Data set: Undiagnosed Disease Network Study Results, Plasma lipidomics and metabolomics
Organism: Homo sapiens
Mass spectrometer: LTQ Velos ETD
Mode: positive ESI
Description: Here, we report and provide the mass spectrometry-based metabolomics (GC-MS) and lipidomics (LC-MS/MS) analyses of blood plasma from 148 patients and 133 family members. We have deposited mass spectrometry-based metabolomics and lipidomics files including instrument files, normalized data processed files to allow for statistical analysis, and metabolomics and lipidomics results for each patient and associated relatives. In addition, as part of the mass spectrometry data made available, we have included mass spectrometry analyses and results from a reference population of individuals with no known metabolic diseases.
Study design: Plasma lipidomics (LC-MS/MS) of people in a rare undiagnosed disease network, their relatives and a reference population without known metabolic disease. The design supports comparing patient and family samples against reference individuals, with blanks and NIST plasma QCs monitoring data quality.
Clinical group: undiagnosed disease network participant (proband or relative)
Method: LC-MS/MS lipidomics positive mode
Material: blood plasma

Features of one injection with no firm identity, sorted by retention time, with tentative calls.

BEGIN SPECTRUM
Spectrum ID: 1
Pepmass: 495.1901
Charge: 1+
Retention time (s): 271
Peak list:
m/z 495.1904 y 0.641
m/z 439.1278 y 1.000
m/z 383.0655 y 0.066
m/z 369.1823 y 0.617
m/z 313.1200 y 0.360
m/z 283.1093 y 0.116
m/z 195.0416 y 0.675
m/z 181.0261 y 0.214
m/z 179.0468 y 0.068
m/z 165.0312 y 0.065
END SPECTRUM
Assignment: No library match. Candidate ion formulas, none certain: C21H37O9P2+ (100% of fragment height). Top candidate: [M+H]+ of C21H36O9P2. If C21H37O9P2+: assigned ions: 439.1278 C17H29O9P2+, 383.0655 C13H21O9P2+, 369.1823 C19H30O5P+, 313.1200 C15H22O5P+, 283.1093 C14H20O4P+, 195.0416 C6H12O5P+, 181.0261 C5H10O5P+, 179.0468 C6H12O4P+, 165.0312 C5H10O4P+. Mass differences fit C4H8 to 439.1278.

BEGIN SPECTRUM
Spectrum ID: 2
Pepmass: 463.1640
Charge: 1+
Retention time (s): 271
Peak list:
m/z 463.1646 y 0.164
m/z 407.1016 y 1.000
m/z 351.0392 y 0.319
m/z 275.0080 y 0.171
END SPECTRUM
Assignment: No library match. Candidate ion formulas, none certain: C20H33O8P2+ (100% of fragment height). Mass differences fit C4H8 to 407.1016.

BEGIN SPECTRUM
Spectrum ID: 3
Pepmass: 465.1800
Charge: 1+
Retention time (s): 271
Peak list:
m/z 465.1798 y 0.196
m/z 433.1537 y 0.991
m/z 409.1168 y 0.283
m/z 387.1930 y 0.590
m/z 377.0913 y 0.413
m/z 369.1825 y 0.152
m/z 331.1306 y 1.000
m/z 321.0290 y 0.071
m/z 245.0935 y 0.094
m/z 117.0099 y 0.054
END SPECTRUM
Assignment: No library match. Candidate ion formulas, none certain: C20H35O8P2+ (98% of fragment height). Mass differences fit CH4O to 433.1537.

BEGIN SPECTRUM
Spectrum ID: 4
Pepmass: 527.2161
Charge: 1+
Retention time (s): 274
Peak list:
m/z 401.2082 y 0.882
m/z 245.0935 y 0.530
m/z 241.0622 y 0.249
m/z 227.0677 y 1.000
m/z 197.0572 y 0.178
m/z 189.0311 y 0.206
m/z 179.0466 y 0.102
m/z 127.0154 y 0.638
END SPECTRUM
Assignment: Ion C22H41O10P2+, likely [M+H]+ of C22H40O10P2; structure open. (p = 0.81).
Annotated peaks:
m/z 127.0154 C2H8O4P+
m/z 179.0466 C6H12O4P+
m/z 189.0311 C7H10O4P+
m/z 197.0572 C6H14O5P+
m/z 227.0677 C7H16O6P+
m/z 241.0622 C11H14O4P+
m/z 245.0935 C11H18O4P+
m/z 401.2082 C20H34O6P+
Ranked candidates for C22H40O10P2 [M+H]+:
0.14 COP(=O)(OC)OCC(CO)(CO)COP(=O)(OC)Oc1ccc(C(C)(C)C)cc1C(C)(C)C (in silico)
0.86 not listed

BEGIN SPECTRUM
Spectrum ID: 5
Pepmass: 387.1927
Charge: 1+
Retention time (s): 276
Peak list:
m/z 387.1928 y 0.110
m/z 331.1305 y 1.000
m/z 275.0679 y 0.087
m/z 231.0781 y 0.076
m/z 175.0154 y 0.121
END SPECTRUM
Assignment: Tentative composition C22H23N6O+. Possibly formed in the source. (p = 0.72).
Annotated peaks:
m/z 331.1305 C18H15N6O+ (loss of C4H8)
m/z 387.1928 precursor

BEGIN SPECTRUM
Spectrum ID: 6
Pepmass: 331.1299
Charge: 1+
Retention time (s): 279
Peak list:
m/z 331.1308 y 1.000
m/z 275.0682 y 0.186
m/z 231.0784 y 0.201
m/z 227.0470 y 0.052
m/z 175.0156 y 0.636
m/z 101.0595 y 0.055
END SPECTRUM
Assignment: Tentative composition C15H24O6P+. (p = 0.50).
Annotated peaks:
m/z 101.0595 C5H9O2+
m/z 175.0156 C6H8O4P+
m/z 227.0470 C10H12O4P+
m/z 231.0784 C10H16O4P+
m/z 275.0682 C11H16O6P+ (loss of C4H8)
m/z 331.1308 precursor
Ranked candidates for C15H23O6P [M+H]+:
0.15 CCCCOP(=O)(OCC1(CO)COC1)Oc1ccccc1 (in silico)
0.85 not listed

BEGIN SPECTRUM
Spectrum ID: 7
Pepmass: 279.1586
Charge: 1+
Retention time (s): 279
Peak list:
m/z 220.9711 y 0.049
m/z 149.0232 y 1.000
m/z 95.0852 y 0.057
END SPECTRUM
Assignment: Ion C16H23O4+, likely [M+H]+ of C16H22O4; structure open. Class: Benzene and substituted derivatives. (p = 0.94).
Annotated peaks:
m/z 95.0852 C7H11+
m/z 149.0232 C8H5O3+
Ranked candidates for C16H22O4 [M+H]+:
0.30 Dibutyl phthalate, CCCCOC(=O)c1ccccc1C(=O)OCCCC
0.11 Diisobutyl phthalate, CC(C)COC(=O)c1ccccc1C(=O)OCC(C)C
0.08 MEHP, CCCCC(CC)COC(=O)c1ccccc1C(=O)O
0.05 Octyl hydrogen phthalate, CCCCCCCCOC(=O)c1ccccc1C(=O)O
0.46 not listed

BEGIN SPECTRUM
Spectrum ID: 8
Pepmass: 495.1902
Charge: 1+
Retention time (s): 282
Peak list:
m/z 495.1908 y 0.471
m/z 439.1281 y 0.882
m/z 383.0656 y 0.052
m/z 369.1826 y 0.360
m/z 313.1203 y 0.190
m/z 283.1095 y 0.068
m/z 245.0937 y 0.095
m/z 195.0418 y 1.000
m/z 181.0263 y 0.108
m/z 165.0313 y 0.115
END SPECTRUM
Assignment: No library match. Candidate ion formulas, none certain: C21H37O9P2+ (98% of fragment height). Top candidate: [M+H]+ of C21H36O9P2. If C21H37O9P2+: peaks explained: 439.1281 C17H29O9P2+, 383.0656 C13H21O9P2+, 369.1826 C19H30O5P+, 313.1203 C15H22O5P+, 283.1095 C14H20O4P+, 245.0937 C11H18O4P+, 195.0418 C6H12O5P+, 181.0263 C5H10O5P+, 165.0313 C5H10O4P+. Mass differences fit C4H8 to 439.1281.

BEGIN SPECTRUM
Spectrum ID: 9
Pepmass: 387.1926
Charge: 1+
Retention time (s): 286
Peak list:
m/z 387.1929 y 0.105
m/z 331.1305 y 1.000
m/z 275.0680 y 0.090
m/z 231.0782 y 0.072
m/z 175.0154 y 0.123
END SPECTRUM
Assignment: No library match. Candidate ion formulas, none certain: C19H32O6P+ (100% of fragment height). Mass differences fit C4H8 to 331.1305.

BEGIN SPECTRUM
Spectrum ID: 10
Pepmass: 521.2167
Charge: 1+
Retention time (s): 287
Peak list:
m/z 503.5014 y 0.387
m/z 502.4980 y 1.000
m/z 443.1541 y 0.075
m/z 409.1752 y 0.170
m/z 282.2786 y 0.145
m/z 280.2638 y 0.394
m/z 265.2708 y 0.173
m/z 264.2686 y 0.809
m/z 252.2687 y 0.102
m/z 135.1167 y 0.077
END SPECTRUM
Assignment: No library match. No confident formula. Fragments with one fitting formula: 135.1167 C10H15+.

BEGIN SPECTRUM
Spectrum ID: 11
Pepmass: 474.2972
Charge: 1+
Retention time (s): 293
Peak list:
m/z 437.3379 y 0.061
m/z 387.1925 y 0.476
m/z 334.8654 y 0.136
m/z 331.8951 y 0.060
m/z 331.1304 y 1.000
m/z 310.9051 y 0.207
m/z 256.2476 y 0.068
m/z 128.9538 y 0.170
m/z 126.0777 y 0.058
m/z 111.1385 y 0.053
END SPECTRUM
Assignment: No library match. Candidate ion formulas, none certain: C24H45NO6P+ (39% of fragment height).

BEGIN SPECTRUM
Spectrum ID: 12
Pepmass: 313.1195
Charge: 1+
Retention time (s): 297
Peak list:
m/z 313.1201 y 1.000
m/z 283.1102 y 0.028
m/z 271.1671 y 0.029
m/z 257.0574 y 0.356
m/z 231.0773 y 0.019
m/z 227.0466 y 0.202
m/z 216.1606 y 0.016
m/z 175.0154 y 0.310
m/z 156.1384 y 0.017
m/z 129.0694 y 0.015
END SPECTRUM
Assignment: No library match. Candidate ion formulas, none certain: C15H22O5P+ (63% of fragment height). Top candidate: [M+H]+ of C15H21O5P. If C15H22O5P+: main product ions: 257.0574 C11H14O5P+, 231.0773 C10H16O4P+, 227.0466 C10H12O4P+, 175.0154 C6H8O4P+, 129.0694 C10H9+. Mass differences fit C4H8 to 257.0574.

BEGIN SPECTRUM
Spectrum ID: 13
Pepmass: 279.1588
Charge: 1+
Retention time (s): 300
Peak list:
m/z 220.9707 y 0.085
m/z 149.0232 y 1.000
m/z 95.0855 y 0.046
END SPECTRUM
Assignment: Ion C16H23O4+, likely [M+H]+ of C16H22O4; structure open. Class: Benzene and substituted derivatives. This scan alone may not settle the call. (p = 0.83).
Annotated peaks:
m/z 95.0855 C7H11+
m/z 149.0232 C8H5O3+
Ranked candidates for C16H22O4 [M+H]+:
0.18 Diisobutyl phthalate, CC(C)COC(=O)c1ccccc1C(=O)OCC(C)C
0.06 Dibutyl phthalate, CCCCOC(=O)c1ccccc1C(=O)OCCCC
0.06 Octyl hydrogen phthalate, CCCCCCCCOC(=O)c1ccccc1C(=O)O
0.70 not listed

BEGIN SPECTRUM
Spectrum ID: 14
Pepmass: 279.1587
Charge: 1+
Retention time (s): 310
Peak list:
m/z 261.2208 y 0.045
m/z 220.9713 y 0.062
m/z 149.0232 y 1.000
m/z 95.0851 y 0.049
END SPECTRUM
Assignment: Ion C16H23O4+, likely [M+H]+ of C16H22O4; structure open. Class: Benzene and substituted derivatives. This scan alone may not settle the call. (p = 0.73).
Annotated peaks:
m/z 95.0851 C7H11+
m/z 149.0232 C8H5O3+
Ranked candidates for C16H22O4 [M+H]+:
0.22 Octyl hydrogen phthalate, CCCCCCCCOC(=O)c1ccccc1C(=O)O
0.06 Diisobutyl phthalate, CC(C)COC(=O)c1ccccc1C(=O)OCC(C)C
0.05 Dibutyl phthalate, CCCCOC(=O)c1ccccc1C(=O)OCCCC
0.67 not listed

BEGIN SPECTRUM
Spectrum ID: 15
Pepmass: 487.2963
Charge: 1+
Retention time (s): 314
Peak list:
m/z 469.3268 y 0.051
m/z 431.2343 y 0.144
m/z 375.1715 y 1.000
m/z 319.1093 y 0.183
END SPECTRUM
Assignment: [M+H]+ of C29H43O4P; best candidate, uncertain: CC(C)(C)c1cc2c(c(C(C)(C)C)c1)OP(=O)(O)Oc1c(cc(C(C)(C)C)cc1C(C)(C)C)C2. Class: Organic phosphoric acids and derivatives. (p = 0.53).
Annotated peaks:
m/z 319.1093 C17H20O4P+
m/z 375.1715 C21H28O4P+
m/z 431.2343 C25H36O4P+ (loss of C4H8)
Ranked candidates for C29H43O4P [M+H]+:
0.53 CC(C)(C)c1cc2c(c(C(C)(C)C)c1)OP(=O)(O)Oc1c(cc(C(C)(C)C)cc1C(C)(C)C)C2
0.04 CC(C)(C)c1ccc2c(C(C)(C)C)c1Cc1c(C(C)(C)C)ccc(c1C(C)(C)C)OP(=O)(O)O2
0.04 COP1(=O)Oc2c(cc(C(C)(C)C)cc2C(C)(C)C)-c2cc(C(C)(C)C)cc(C(C)(C)C)c2O1
0.04 CC(C)(C)c1cc2c(c(C(C)(C)C)c1)Cc1c(cc(C(C)(C)C)cc1C(C)(C)C)OP(=O)(O)O2
0.35 not listed

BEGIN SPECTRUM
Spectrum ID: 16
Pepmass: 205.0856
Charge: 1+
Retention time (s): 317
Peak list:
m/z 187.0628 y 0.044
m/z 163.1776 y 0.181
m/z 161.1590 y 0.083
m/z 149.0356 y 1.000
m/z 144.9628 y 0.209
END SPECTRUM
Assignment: Tentative composition C12H13O3+. This scan alone may not settle the call. Much of the strong signal is not assigned to this ion.

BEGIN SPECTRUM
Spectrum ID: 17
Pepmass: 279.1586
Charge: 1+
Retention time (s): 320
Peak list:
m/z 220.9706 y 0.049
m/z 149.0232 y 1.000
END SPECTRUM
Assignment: Ion C16H23O4+, likely [M+H]+ of C16H22O4; structure open. Class: Benzene and substituted derivatives. (p = 0.95).
Annotated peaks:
m/z 149.0232 C8H5O3+
Ranked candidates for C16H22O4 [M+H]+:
0.30 Dibutyl phthalate, CCCCOC(=O)c1ccccc1C(=O)OCCCC
0.11 Diisobutyl phthalate, CC(C)COC(=O)c1ccccc1C(=O)OCC(C)C
0.08 MEHP, CCCCC(CC)COC(=O)c1ccccc1C(=O)O
0.05 Octyl hydrogen phthalate, CCCCCCCCOC(=O)c1ccccc1C(=O)O
0.46 not listed

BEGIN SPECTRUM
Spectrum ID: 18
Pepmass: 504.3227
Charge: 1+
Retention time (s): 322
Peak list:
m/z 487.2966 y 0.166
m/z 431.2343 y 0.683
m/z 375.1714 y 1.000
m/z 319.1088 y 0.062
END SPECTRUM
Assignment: Tentative composition C29H47NO4P+. (p = 0.59).
Annotated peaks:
m/z 319.1088 C17H20O4P+
m/z 375.1714 C21H28O4P+
m/z 431.2343 C25H36O4P+ (loss of C4H11N)
m/z 487.2966 C29H44O4P+ (loss of NH3)
Ranked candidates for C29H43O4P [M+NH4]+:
0.47 CC(C)(C)c1cc2c(c(C(C)(C)C)c1)OP(=O)(O)Oc1c(cc(C(C)(C)C)cc1C(C)(C)C)C2
0.53 not listed

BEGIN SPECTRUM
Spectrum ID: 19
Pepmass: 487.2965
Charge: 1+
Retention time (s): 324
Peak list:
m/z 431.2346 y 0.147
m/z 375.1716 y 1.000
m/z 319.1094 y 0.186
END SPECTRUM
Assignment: [M+H]+ of C29H43O4P; best candidate, uncertain: CC(C)(C)c1cc2c(c(C(C)(C)C)c1)OP(=O)(O)Oc1c(cc(C(C)(C)C)cc1C(C)(C)C)C2. Class: Organic phosphoric acids and derivatives. (p = 0.53).
Annotated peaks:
m/z 319.1094 C17H20O4P+
m/z 375.1716 C21H28O4P+
m/z 431.2346 C25H36O4P+ (loss of C4H8)
Ranked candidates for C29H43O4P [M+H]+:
0.53 CC(C)(C)c1cc2c(c(C(C)(C)C)c1)OP(=O)(O)Oc1c(cc(C(C)(C)C)cc1C(C)(C)C)C2
0.04 CC(C)(C)c1ccc2c(C(C)(C)C)c1Cc1c(C(C)(C)C)ccc(c1C(C)(C)C)OP(=O)(O)O2
0.04 COP1(=O)Oc2c(cc(C(C)(C)C)cc2C(C)(C)C)-c2cc(C(C)(C)C)cc(C(C)(C)C)c2O1
0.04 CC(C)(C)c1cc2c(c(C(C)(C)C)c1)Cc1c(cc(C(C)(C)C)cc1C(C)(C)C)OP(=O)(O)O2
0.35 not listed

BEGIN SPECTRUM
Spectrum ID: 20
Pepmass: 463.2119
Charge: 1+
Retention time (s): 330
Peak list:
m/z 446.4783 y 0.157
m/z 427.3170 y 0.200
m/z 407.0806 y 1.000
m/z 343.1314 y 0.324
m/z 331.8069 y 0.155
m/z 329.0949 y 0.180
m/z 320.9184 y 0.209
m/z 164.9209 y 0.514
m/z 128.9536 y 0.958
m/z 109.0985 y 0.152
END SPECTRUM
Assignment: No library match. No confident formula.

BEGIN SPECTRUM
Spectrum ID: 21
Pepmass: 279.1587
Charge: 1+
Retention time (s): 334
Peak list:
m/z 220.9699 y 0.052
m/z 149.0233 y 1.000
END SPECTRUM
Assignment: Ion C16H23O4+, likely [M+H]+ of C16H22O4; structure open. Class: Benzene and substituted derivatives. (p = 0.89).
Annotated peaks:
m/z 149.0233 C8H5O3+
Ranked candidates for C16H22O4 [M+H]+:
0.30 Dibutyl phthalate, CCCCOC(=O)c1ccccc1C(=O)OCCCC
0.08 Diisobutyl phthalate, CC(C)COC(=O)c1ccccc1C(=O)OCC(C)C
0.05 MEHP, CCCCC(CC)COC(=O)c1ccccc1C(=O)O
0.05 Octyl hydrogen phthalate, CCCCCCCCOC(=O)c1ccccc1C(=O)O
0.52 not listed

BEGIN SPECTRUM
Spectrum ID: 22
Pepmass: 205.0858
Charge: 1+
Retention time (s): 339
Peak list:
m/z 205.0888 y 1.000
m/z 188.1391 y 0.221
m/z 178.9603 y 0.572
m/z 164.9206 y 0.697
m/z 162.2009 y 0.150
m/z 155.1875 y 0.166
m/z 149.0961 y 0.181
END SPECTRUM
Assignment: Likely inorganic or metal-containing ion. This scan alone may not settle the call. (p = 0.78)

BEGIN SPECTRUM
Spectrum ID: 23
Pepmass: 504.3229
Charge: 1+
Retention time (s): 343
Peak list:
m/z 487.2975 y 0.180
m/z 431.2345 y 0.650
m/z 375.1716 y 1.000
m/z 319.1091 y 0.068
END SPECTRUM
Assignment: Tentative composition C29H47NO4P+. (p = 0.59).
Annotated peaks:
m/z 319.1091 C17H20O4P+
m/z 375.1716 C21H28O4P+
m/z 431.2345 C25H36O4P+ (loss of C4H11N)
m/z 487.2975 C29H44O4P+ (loss of NH3)
Ranked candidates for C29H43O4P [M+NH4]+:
0.47 CC(C)(C)c1cc2c(c(C(C)(C)C)c1)OP(=O)(O)Oc1c(cc(C(C)(C)C)cc1C(C)(C)C)C2
0.53 not listed

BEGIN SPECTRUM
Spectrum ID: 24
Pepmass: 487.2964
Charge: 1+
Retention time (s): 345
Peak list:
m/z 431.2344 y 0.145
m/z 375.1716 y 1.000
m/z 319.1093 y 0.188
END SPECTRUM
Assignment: [M+H]+ of C29H43O4P; best candidate, uncertain: CC(C)(C)c1cc2c(c(C(C)(C)C)c1)OP(=O)(O)Oc1c(cc(C(C)(C)C)cc1C(C)(C)C)C2. Class: Organic phosphoric acids and derivatives. (p = 0.54).
Annotated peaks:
m/z 319.1093 C17H20O4P+
m/z 375.1716 C21H28O4P+
m/z 431.2344 C25H36O4P+ (loss of C4H8)
Ranked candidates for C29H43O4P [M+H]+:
0.54 CC(C)(C)c1cc2c(c(C(C)(C)C)c1)OP(=O)(O)Oc1c(cc(C(C)(C)C)cc1C(C)(C)C)C2
0.04 CC(C)(C)c1ccc2c(C(C)(C)C)c1Cc1c(C(C)(C)C)ccc(c1C(C)(C)C)OP(=O)(O)O2
0.04 COP1(=O)Oc2c(cc(C(C)(C)C)cc2C(C)(C)C)-c2cc(C(C)(C)C)cc(C(C)(C)C)c2O1
0.04 CC(C)(C)c1cc2c(c(C(C)(C)C)c1)Cc1c(cc(C(C)(C)C)cc1C(C)(C)C)OP(=O)(O)O2
0.34 not listed

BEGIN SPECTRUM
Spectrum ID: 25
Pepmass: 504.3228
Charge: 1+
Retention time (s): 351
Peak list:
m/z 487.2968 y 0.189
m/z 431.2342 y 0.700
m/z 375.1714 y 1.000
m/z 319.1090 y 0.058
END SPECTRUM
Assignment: Tentative composition C29H47NO4P+. (p = 0.59).
Annotated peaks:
m/z 319.1090 C17H20O4P+
m/z 375.1714 C21H28O4P+
m/z 431.2342 C25H36O4P+ (loss of C4H11N)
m/z 487.2968 C29H44O4P+ (loss of NH3)
Ranked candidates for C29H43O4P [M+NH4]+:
0.47 CC(C)(C)c1cc2c(c(C(C)(C)C)c1)OP(=O)(O)Oc1c(cc(C(C)(C)C)cc1C(C)(C)C)C2
0.53 not listed

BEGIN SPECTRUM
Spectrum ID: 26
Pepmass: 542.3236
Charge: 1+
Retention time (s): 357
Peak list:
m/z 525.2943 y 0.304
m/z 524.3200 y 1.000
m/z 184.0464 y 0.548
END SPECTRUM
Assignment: Tentative composition C28H49NO7P+. This scan alone may not settle the call.

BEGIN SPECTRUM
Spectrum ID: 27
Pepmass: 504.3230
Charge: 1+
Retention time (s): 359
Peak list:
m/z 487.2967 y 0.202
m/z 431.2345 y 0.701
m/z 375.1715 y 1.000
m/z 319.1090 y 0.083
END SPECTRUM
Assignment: Tentative composition C29H47NO4P+. (p = 0.59).
Annotated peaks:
m/z 319.1090 C17H20O4P+
m/z 375.1715 C21H28O4P+
m/z 431.2345 C25H36O4P+ (loss of C4H11N)
m/z 487.2967 C29H44O4P+ (loss of NH3)
Ranked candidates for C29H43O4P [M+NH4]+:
0.47 CC(C)(C)c1cc2c(c(C(C)(C)C)c1)OP(=O)(O)Oc1c(cc(C(C)(C)C)cc1C(C)(C)C)C2
0.53 not listed

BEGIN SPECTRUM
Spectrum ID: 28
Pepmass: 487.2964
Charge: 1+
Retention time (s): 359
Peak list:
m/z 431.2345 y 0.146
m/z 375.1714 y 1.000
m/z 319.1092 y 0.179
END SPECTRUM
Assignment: [M+H]+ of C29H43O4P; best candidate, uncertain: CC(C)(C)c1cc2c(c(C(C)(C)C)c1)OP(=O)(O)Oc1c(cc(C(C)(C)C)cc1C(C)(C)C)C2. Class: Organic phosphoric acids and derivatives. (p = 0.54).
Annotated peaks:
m/z 319.1092 C17H20O4P+
m/z 375.1714 C21H28O4P+
m/z 431.2345 C25H36O4P+ (loss of C4H8)
Ranked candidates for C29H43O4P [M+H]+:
0.54 CC(C)(C)c1cc2c(c(C(C)(C)C)c1)OP(=O)(O)Oc1c(cc(C(C)(C)C)cc1C(C)(C)C)C2
0.04 CC(C)(C)c1ccc2c(C(C)(C)C)c1Cc1c(C(C)(C)C)ccc(c1C(C)(C)C)OP(=O)(O)O2
0.04 COP1(=O)Oc2c(cc(C(C)(C)C)cc2C(C)(C)C)-c2cc(C(C)(C)C)cc(C(C)(C)C)c2O1
0.04 CC(C)(C)c1cc2c(c(C(C)(C)C)c1)Cc1c(cc(C(C)(C)C)cc1C(C)(C)C)OP(=O)(O)O2
0.34 not listed

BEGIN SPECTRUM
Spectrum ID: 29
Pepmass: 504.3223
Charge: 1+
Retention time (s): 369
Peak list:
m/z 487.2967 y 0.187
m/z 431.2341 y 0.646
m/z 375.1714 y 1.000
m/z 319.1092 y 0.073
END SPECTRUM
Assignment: Tentative composition C29H47NO4P+. (p = 0.59).
Annotated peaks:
m/z 319.1092 C17H20O4P+
m/z 375.1714 C21H28O4P+
m/z 431.2341 C25H36O4P+ (loss of C4H11N)
m/z 487.2967 C29H44O4P+ (loss of NH3)
Ranked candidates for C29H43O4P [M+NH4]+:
0.47 CC(C)(C)c1cc2c(c(C(C)(C)C)c1)OP(=O)(O)Oc1c(cc(C(C)(C)C)cc1C(C)(C)C)C2
0.53 not listed

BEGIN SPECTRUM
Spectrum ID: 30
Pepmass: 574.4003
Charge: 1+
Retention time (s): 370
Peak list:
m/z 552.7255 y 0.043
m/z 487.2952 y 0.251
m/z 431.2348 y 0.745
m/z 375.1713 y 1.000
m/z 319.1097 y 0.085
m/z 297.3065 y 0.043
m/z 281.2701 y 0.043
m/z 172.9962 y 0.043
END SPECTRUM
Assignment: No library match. Candidate ion formulas, none certain: C34H57NO4P+ (70% of fragment height).
